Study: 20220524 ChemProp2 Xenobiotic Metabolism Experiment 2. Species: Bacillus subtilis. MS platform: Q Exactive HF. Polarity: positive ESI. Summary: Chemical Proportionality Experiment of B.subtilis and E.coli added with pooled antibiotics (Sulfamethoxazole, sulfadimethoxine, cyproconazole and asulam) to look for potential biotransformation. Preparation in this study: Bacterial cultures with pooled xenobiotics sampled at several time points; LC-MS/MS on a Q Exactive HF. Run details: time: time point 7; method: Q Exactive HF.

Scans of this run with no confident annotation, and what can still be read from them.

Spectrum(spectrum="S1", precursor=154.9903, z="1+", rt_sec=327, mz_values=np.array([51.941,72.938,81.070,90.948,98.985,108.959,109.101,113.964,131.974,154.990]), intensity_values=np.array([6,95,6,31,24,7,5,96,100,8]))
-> Reads as inorganic or metal-containing ion. Confidence 0.80.

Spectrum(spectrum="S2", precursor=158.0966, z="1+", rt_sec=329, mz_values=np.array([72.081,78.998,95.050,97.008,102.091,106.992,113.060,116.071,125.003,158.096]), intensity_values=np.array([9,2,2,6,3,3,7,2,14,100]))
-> Best ion formula, uncertain: C11H12N+. May be an in-source fragment.

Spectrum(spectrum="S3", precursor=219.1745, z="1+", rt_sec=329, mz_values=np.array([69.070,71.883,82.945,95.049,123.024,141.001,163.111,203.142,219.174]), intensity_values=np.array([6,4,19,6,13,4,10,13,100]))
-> C15H23O+; most likely C15H22O as [M+H]+. No structure assigned.
